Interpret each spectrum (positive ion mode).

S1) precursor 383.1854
60.0447	22
81.0699	8 "C6H9+"
95.0856	8 "C7H11+"
109.1013	6 "C8H13+"
121.1012	6 "C9H13+"
130.1227	10
280.2634	8
298.2740	9
311.2004	24 "C21H27O2+ (C2O3 lost)"
383.1847	100 "C23H27O5+ precursor"
Best ion formula, uncertain: C23H27O5+. Observed at 6.8 min.

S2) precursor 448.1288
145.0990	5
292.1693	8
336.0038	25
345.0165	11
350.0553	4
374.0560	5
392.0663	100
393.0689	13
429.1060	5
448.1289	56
Likely metal adduct ion. Observed at 6.8 min.

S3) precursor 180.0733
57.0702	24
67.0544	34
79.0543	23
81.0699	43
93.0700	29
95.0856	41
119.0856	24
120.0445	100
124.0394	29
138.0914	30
Fragments with one fitting formula: 119.0856 C9H11+, 57.0702 C4H9+. Observed at 6.8 min.

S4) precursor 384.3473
60.0447	100 "C2H6NO+"
69.0700	8 "C5H9+"
74.0601	17 "C3H8NO+"
81.0700	15 "C6H9+"
95.0856	24 "C7H11+"
109.1012	11 "C8H13+"
130.1227	47 "C7H16NO+"
280.2636	34 "C18H34NO+ (C5H12O2 lost)"
298.2740	40 "C18H36NO2+ (C5H10O lost)"
384.3471	61 "C23H46NO3+ precursor"
Tentatively the lipid Cer 23:1;O2 (C23H45NO3, [M+H]+). Observed at 6.8 min.

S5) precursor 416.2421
58.0654	100 "C3H8N+"
119.0856	24 "C9H11+"
134.0965	55 "C9H12N+"
143.0814	31
159.1169	34 "C12H15+"
188.0556	25 "C7H10NO5+"
199.1469	27
200.0919	50 "C9H14NO4+"
312.1706	29
398.2722	46
Best ion formula, uncertain: C24H34NO5+. This scan alone may not settle the call. Observed at 6.7 min.

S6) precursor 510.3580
69.0700	10 "C5H9+"
157.1012	19 "C12H13+"
159.1168	21 "C12H15+"
171.1168	6 "C13H15+"
339.2891	6 "C21H39O3+ (C11H9NO lost)"
377.3201	100 "C28H41+ (C4H7NO4 lost)"
378.3235	16
Best ion formula, uncertain: C32H48NO4+. Observed at 6.7 min.

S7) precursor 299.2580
57.0702	39 "C4H9+"
69.0700	69 "C5H9+"
81.0699	60 "C6H9+"
83.0855	73 "C6H11+"
95.0855	65 "C7H11+"
97.1012	72 "C7H13+"
109.1012	41 "C8H13+ (C10H22O3 lost)"
111.1169	33 "C8H15+ (C10H20O3 lost)"
259.0602	100
263.2372	33 "C18H31O+ (2 H2O lost)"
The ion is C18H35O3+. Observed at 6.8 min.

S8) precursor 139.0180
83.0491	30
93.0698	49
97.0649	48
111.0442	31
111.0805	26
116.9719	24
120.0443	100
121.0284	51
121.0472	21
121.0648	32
Likely calcium adduct ion: CaC4H7N2O+. This scan alone may not settle the call. Observed at 6.8 min.

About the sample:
Organism or sample type: Alternaria
Instrument: Q Exactive
Preparation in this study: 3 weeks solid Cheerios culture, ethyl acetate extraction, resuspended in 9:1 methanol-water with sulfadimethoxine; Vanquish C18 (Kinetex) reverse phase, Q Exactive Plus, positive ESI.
Extract: ethyl acetate
Material: fungal culture extract
Method: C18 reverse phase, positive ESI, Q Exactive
Time: 3 weeks
Project: Chemical and Genetic Fungal Diversity
Keywords: LCMS, ALTERNARIA
MassIVE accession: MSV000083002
